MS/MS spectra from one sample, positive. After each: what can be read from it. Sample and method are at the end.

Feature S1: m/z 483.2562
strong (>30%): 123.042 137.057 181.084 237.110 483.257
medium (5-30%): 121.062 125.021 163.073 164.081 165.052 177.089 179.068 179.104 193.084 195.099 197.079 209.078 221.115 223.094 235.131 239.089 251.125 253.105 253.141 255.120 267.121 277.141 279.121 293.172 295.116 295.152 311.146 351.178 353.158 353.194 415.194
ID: Tentative formulas, best first: C23H40NaO9+ (score 0.25, explains 100%). Neutral losses: C5H8 to 415.194. It comes off at 645 s.

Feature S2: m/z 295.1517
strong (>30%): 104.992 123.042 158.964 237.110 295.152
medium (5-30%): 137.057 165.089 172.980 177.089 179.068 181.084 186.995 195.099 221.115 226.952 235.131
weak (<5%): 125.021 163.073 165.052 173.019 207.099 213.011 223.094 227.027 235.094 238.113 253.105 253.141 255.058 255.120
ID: Best ion formula, uncertain: C14H24NaO5+. Estimated probability 0.56. It comes off at 645 s.
Peak formulas, by exact mass: 123.042 = C5H8NaO2+ | 125.021 = C4H6NaO3+ | 137.057 = C6H10NaO2+ | 165.089 = C8H14NaO2+ | 177.089 = C9H14NaO2+ | 179.068 = C8H12NaO3+ | 181.084 = C8H14NaO3+ | 195.099 = C9H16NaO3+ | 207.099 = C10H16NaO3+ (loss of C4H8O2) | 221.115 = C11H18NaO3+ (loss of C3H6O2) | 235.131 = C12H20NaO3+ (loss of C2H4O2) | 237.110 = C11H18NaO4+ (loss of C3H6O) | 253.105 = C11H18NaO5+ (loss of C3H6) | 253.141 = C12H22NaO4+ (loss of C2H2O) | 255.120 = C11H20NaO5+ (loss of C3H4) | 295.152 = C14H24NaO5+ precursor

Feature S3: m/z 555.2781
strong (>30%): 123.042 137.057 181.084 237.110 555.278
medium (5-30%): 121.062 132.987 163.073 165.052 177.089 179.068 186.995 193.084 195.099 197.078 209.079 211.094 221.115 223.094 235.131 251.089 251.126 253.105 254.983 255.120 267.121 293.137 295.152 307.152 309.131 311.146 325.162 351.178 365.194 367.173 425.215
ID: C26H44NaO11+; most likely C26H44O11 as [M+Na]+. No structure assigned. A better scan would help confirm this. Estimated probability 0.78. It comes off at 645 s.
Peak formulas, by exact mass: 121.062 = C6H10NaO+ | 123.042 = C5H8NaO2+ | 137.057 = C6H10NaO2+ | 163.073 = C8H12NaO2+ | 165.052 = C7H10NaO3+ | 177.089 = C9H14NaO2+ | 179.068 = C8H12NaO3+ | 181.084 = C8H14NaO3+ | 193.084 = C9H14NaO3+ | 195.099 = C9H16NaO3+ | 197.078 = C8H14NaO4+ | 209.079 = C9H14NaO4+ | 211.094 = C9H16NaO4+ | 221.115 = C11H18NaO3+ | 223.094 = C10H16NaO4+ | 235.131 = C12H20NaO3+ | 237.110 = C11H18NaO4+ | 251.089 = C11H16NaO5+ | 251.126 = C12H20NaO4+ | 253.105 = C11H18NaO5+ | 255.120 = C11H20NaO5+ | 267.121 = C12H20NaO5+ | 293.137 = C14H22NaO5+ | 295.152 = C14H24NaO5+ | 307.152 = C15H24NaO5+ | 309.131 = C14H22NaO6+ | 311.146 = C14H24NaO6+ | 325.162 = C15H26NaO6+ | 351.178 = C17H28NaO6+ | 365.194 = C18H30NaO6+ | 367.173 = C17H28NaO7+ | 425.215 = C20H34NaO8+ | 555.278 = C26H44NaO11+ precursor

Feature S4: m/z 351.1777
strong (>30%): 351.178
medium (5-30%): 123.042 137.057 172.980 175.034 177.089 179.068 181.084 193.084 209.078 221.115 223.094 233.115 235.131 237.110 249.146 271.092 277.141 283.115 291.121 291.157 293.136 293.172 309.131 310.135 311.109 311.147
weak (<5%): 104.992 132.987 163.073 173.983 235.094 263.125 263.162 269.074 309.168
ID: C17H28NaO6+; most likely C17H28O6 as [M+Na]+. No structure assigned. Estimated probability 0.89. It comes off at 645 s.
Peak formulas, by exact mass: 123.042 = C5H8NaO2+ | 137.057 = C6H10NaO2+ | 163.073 = C8H12NaO2+ | 177.089 = C9H14NaO2+ | 179.068 = C8H12NaO3+ | 181.084 = C8H14NaO3+ | 193.084 = C9H14NaO3+ | 209.078 = C9H14NaO4+ | 221.115 = C11H18NaO3+ | 223.094 = C10H16NaO4+ | 233.115 = C12H18NaO3+ | 235.094 = C11H16NaO4+ | 235.131 = C12H20NaO3+ | 237.110 = C11H18NaO4+ | 249.146 = C13H22NaO3+ | 263.125 = C13H20NaO4+ (loss of C4H8O2) | 263.162 = C14H24NaO3+ (loss of C3H4O3) | 277.141 = C14H22NaO4+ (loss of C3H6O2) | 283.115 = C12H20NaO6+ (loss of C5H8) | 291.121 = C14H20NaO5+ (loss of C3H8O) | 291.157 = C15H24NaO4+ (loss of C2H4O2) | 293.136 = C14H22NaO5+ (loss of C3H6O) | 293.172 = C15H26NaO4+ (loss of C2H2O2) | 309.131 = C14H22NaO6+ (loss of C3H6) | 309.168 = C15H26NaO5+ (loss of C2H2O) | 311.147 = C14H24NaO6+ (loss of C3H4) | 351.178 = C17H28NaO6+ precursor

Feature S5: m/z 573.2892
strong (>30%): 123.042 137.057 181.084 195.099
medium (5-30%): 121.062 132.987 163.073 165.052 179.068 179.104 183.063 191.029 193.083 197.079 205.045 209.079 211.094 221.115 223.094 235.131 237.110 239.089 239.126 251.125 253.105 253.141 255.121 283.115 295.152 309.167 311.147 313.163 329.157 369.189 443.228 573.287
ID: Best ion formula, uncertain: C26H46NaO12+. Another ion of the same compound would help confirm this. Estimated probability 0.66. It comes off at 645 s.
Peak formulas, by exact mass: 121.062 = C6H10NaO+ | 123.042 = C5H8NaO2+ | 137.057 = C6H10NaO2+ | 163.073 = C8H12NaO2+ | 165.052 = C7H10NaO3+ | 179.068 = C8H12NaO3+ | 179.104 = C9H16NaO2+ | 181.084 = C8H14NaO3+ | 183.063 = C7H12NaO4+ | 193.083 = C9H14NaO3+ | 195.099 = C9H16NaO3+ | 197.079 = C8H14NaO4+ | 209.079 = C9H14NaO4+ | 211.094 = C9H16NaO4+ | 221.115 = C11H18NaO3+ | 223.094 = C10H16NaO4+ | 235.131 = C12H20NaO3+ | 237.110 = C11H18NaO4+ | 239.089 = C10H16NaO5+ | 239.126 = C11H20NaO4+ | 251.125 = C12H20NaO4+ | 253.105 = C11H18NaO5+ | 253.141 = C12H22NaO4+ | 255.121 = C11H20NaO5+ | 283.115 = C12H20NaO6+ | 295.152 = C14H24NaO5+ | 309.167 = C15H26NaO5+ | 311.147 = C14H24NaO6+ | 313.163 = C14H26NaO6+ | 329.157 = C14H26NaO7+ | 369.189 = C17H30NaO7+ | 443.228 = C22H35O9+ | 573.287 = C26H46NaO12+ precursor

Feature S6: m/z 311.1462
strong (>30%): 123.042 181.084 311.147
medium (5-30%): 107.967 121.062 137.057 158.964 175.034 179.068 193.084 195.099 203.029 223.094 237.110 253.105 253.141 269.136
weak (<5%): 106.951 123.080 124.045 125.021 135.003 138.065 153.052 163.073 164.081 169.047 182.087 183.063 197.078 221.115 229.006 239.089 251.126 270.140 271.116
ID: C14H24NaO6+; most likely C14H24O6 as [M+Na]+. No structure assigned. Estimated probability 0.84. It comes off at 646 s.
Peak formulas, by exact mass: 121.062 = C6H10NaO+ | 123.042 = C5H8NaO2+ | 123.080 = C8H11O+ | 125.021 = C4H6NaO3+ | 137.057 = C6H10NaO2+ | 153.052 = C6H10NaO3+ | 163.073 = C8H12NaO2+ | 169.047 = C6H10NaO4+ | 179.068 = C8H12NaO3+ | 181.084 = C8H14NaO3+ | 183.063 = C7H12NaO4+ | 193.084 = C9H14NaO3+ | 195.099 = C9H16NaO3+ | 197.078 = C8H14NaO4+ | 221.115 = C11H18NaO3+ (loss of C3H6O3) | 223.094 = C10H16NaO4+ (loss of C4H8O2) | 237.110 = C11H18NaO4+ (loss of C3H6O2) | 239.089 = C10H16NaO5+ (loss of C4H8O) | 251.126 = C12H20NaO4+ (loss of C2H4O2) | 253.105 = C11H18NaO5+ (loss of C3H6O) | 253.141 = C12H22NaO4+ (loss of C2H2O2) | 269.136 = C12H22NaO5+ (loss of C2H2O) | 271.116 = C11H20NaO6+ (loss of C3H4) | 311.147 = C14H24NaO6+ precursor

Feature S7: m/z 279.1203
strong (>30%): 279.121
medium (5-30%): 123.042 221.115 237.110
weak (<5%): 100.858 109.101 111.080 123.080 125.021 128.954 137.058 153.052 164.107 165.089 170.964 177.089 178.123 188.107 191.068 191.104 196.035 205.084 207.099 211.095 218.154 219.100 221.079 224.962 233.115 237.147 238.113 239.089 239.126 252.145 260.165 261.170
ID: Neutral losses: C2H2O to 237.110. Small ions: 123.080 C8H11O+. It comes off at 646 s.

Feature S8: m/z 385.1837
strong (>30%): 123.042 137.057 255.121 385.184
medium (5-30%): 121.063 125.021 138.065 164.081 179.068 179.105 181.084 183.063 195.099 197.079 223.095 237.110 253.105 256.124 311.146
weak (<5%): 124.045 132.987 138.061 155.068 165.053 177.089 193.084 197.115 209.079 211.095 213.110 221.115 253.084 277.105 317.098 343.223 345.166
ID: Best ion formula, uncertain: C17H30NaO8+. Estimated probability 0.60. It comes off at 646 s.
Peak formulas, by exact mass: 121.063 = C6H10NaO+ | 123.042 = C5H8NaO2+ | 125.021 = C4H6NaO3+ | 137.057 = C6H10NaO2+ | 165.053 = C7H10NaO3+ | 177.089 = C9H14NaO2+ | 179.068 = C8H12NaO3+ | 179.105 = C9H16NaO2+ | 181.084 = C8H14NaO3+ | 183.063 = C7H12NaO4+ | 193.084 = C9H14NaO3+ | 195.099 = C9H16NaO3+ | 197.079 = C8H14NaO4+ | 209.079 = C9H14NaO4+ | 223.095 = C10H16NaO4+ | 237.110 = C11H18NaO4+ | 253.105 = C11H18NaO5+ | 255.121 = C11H20NaO5+ | 311.146 = C14H24NaO6+ (loss of C3H6O2) | 385.184 = C17H30NaO8+ precursor

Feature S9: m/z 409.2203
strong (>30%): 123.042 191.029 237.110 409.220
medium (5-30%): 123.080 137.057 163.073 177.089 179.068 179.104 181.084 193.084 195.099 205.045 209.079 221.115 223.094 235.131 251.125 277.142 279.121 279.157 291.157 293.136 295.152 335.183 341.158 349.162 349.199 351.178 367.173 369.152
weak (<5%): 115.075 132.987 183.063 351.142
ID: C20H34NaO7+; most likely C20H34O7 as [M+Na]+. No structure assigned. A better scan would help confirm this. Estimated probability 0.82. It comes off at 646 s.
Peak formulas, by exact mass: 115.075 = C6H11O2+ | 123.042 = C5H8NaO2+ | 123.080 = C8H11O+ | 137.057 = C6H10NaO2+ | 163.073 = C8H12NaO2+ | 177.089 = C9H14NaO2+ | 179.068 = C8H12NaO3+ | 179.104 = C9H16NaO2+ | 181.084 = C8H14NaO3+ | 183.063 = C7H12NaO4+ | 193.084 = C9H14NaO3+ | 195.099 = C9H16NaO3+ | 209.079 = C9H14NaO4+ | 221.115 = C11H18NaO3+ | 223.094 = C10H16NaO4+ | 235.131 = C12H20NaO3+ | 237.110 = C11H18NaO4+ | 251.125 = C12H20NaO4+ | 277.142 = C14H22NaO4+ | 279.121 = C13H20NaO5+ | 279.157 = C14H24NaO4+ | 291.157 = C15H24NaO4+ | 293.136 = C14H22NaO5+ | 295.152 = C14H24NaO5+ | 335.183 = C17H28NaO5+ (loss of C3H6O2) | 341.158 = C15H26NaO7+ (loss of C5H8) | 349.162 = C17H26NaO6+ (loss of C3H8O) | 349.199 = C18H30NaO5+ (loss of C2H4O2) | 351.142 = C16H24NaO7+ (loss of C4H10) | 351.178 = C17H28NaO6+ (loss of C3H6O) | 367.173 = C17H28NaO7+ (loss of C3H6) | 409.220 = C20H34NaO7+ precursor

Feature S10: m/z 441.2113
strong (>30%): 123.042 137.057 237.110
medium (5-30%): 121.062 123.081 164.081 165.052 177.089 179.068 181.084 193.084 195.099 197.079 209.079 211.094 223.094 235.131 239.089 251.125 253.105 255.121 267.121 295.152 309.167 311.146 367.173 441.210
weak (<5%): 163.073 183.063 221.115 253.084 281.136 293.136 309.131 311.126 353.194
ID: C20H34NaO9+; most likely C20H34O9 as [M+Na]+. No structure assigned. Estimated probability 0.86. It comes off at 647 s.
Peak formulas, by exact mass: 121.062 = C6H10NaO+ | 123.042 = C5H8NaO2+ | 123.081 = C8H11O+ | 137.057 = C6H10NaO2+ | 163.073 = C8H12NaO2+ | 165.052 = C7H10NaO3+ | 177.089 = C9H14NaO2+ | 179.068 = C8H12NaO3+ | 181.084 = C8H14NaO3+ | 183.063 = C7H12NaO4+ | 193.084 = C9H14NaO3+ | 195.099 = C9H16NaO3+ | 197.079 = C8H14NaO4+ | 209.079 = C9H14NaO4+ | 211.094 = C9H16NaO4+ | 221.115 = C11H18NaO3+ | 223.094 = C10H16NaO4+ | 235.131 = C12H20NaO3+ | 237.110 = C11H18NaO4+ | 239.089 = C10H16NaO5+ | 251.125 = C12H20NaO4+ | 253.105 = C11H18NaO5+ | 255.121 = C11H20NaO5+ | 267.121 = C12H20NaO5+ | 293.136 = C14H22NaO5+ | 295.152 = C14H24NaO5+ | 309.131 = C14H22NaO6+ | 309.167 = C15H26NaO5+ | 311.146 = C14H24NaO6+ | 353.194 = C17H30NaO6+ (loss of C3H4O3) | 367.173 = C17H28NaO7+ (loss of C3H6O2) | 441.210 = C20H34NaO9+ precursor

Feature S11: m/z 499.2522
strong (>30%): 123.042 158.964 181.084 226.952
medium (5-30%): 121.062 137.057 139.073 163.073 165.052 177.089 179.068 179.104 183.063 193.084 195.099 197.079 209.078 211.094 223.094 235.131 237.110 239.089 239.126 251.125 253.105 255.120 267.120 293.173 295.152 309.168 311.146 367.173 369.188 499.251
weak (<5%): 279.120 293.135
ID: Best ion formula, uncertain: C23H40NaO10+. Estimated probability 0.75. It comes off at 648 s.
Peak formulas, by exact mass: 121.062 = C6H10NaO+ | 123.042 = C5H8NaO2+ | 137.057 = C6H10NaO2+ | 139.073 = C6H12NaO2+ | 163.073 = C8H12NaO2+ | 165.052 = C7H10NaO3+ | 177.089 = C9H14NaO2+ | 179.068 = C8H12NaO3+ | 179.104 = C9H16NaO2+ | 181.084 = C8H14NaO3+ | 183.063 = C7H12NaO4+ | 193.084 = C9H14NaO3+ | 195.099 = C9H16NaO3+ | 197.079 = C8H14NaO4+ | 209.078 = C9H14NaO4+ | 211.094 = C9H16NaO4+ | 223.094 = C10H16NaO4+ | 235.131 = C12H20NaO3+ | 237.110 = C11H18NaO4+ | 239.089 = C10H16NaO5+ | 239.126 = C11H20NaO4+ | 251.125 = C12H20NaO4+ | 253.105 = C11H18NaO5+ | 255.120 = C11H20NaO5+ | 267.120 = C12H20NaO5+ | 279.120 = C13H20NaO5+ | 293.135 = C14H22NaO5+ | 293.173 = C15H26NaO4+ | 295.152 = C14H24NaO5+ | 309.168 = C15H26NaO5+ | 311.146 = C14H24NaO6+ | 367.173 = C17H28NaO7+ | 369.188 = C17H30NaO7+ | 499.251 = C23H40NaO10+ precursor

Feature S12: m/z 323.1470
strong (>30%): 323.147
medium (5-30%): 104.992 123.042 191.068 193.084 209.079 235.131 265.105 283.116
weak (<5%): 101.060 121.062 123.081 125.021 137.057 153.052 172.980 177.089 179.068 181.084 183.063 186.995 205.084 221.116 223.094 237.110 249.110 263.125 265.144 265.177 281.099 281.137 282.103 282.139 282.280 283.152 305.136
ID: C15H24NaO6+; most likely C15H24O6 as [M+Na]+. No structure assigned. Estimated probability 0.85. It comes off at 648 s.
Peak formulas, by exact mass: 101.060 = C5H9O2+ | 121.062 = C6H10NaO+ | 123.042 = C5H8NaO2+ | 123.081 = C8H11O+ | 125.021 = C4H6NaO3+ | 137.057 = C6H10NaO2+ | 153.052 = C6H10NaO3+ | 177.089 = C9H14NaO2+ | 179.068 = C8H12NaO3+ | 181.084 = C8H14NaO3+ | 183.063 = C7H12NaO4+ | 191.068 = C9H12NaO3+ | 193.084 = C9H14NaO3+ | 205.084 = C10H14NaO3+ | 209.079 = C9H14NaO4+ | 221.116 = C11H18NaO3+ | 223.094 = C10H16NaO4+ | 235.131 = C12H20NaO3+ (loss of C3H4O3) | 237.110 = C11H18NaO4+ (loss of C4H6O2) | 249.110 = C12H18NaO4+ (loss of C3H6O2) | 263.125 = C13H20NaO4+ (loss of C2H4O2) | 265.105 = C12H18NaO5+ (loss of C3H6O) | 265.144 = C15H21O4+ (loss of H3NaO2) | 281.099 = C12H18NaO6+ (loss of C3H6) | 281.137 = C13H22NaO5+ (loss of C2H2O) | 283.116 = C12H20NaO6+ (loss of C3H4) | 305.136 = C15H22NaO5+ (loss of H2O) | 323.147 = C15H24NaO6+ precursor

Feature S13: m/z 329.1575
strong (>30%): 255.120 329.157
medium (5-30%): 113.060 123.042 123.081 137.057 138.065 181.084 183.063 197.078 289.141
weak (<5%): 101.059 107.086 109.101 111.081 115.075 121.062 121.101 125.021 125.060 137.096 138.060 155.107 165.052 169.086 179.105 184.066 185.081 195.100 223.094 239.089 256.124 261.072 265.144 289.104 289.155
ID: C14H26NaO7+; most likely C14H26O7 as [M+Na]+. No structure assigned. Estimated probability 0.79. It comes off at 649 s.
Peak formulas, by exact mass: 101.059 = C5H9O2+ | 109.101 = C8H13+ | 111.081 = C7H11O+ | 113.060 = C6H9O2+ | 115.075 = C6H11O2+ | 121.101 = C9H13+ | 123.042 = C5H8NaO2+ | 123.081 = C8H11O+ | 125.021 = C4H6NaO3+ | 125.060 = C7H9O2+ | 137.057 = C6H10NaO2+ | 165.052 = C7H10NaO3+ | 169.086 = C9H13O3+ | 179.105 = C9H16NaO2+ | 181.084 = C8H14NaO3+ | 183.063 = C7H12NaO4+ | 185.081 = C9H13O4+ | 195.100 = C9H16NaO3+ | 197.078 = C8H14NaO4+ | 239.089 = C10H16NaO5+ (loss of C4H10O2) | 255.120 = C11H20NaO5+ (loss of C3H6O2) | 329.157 = C14H26NaO7+ precursor

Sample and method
Organism or sample type: Paraburkholderia sp. GV052
MS platform: Q Exactive
Strain: Paraburkholderia sp. GV052
Extract: methanol-water (1:1)
Material: culture supernatant
Method: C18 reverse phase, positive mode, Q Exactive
Medium: R2A
Dataset: Populus trees 153 microbial isolates
Repository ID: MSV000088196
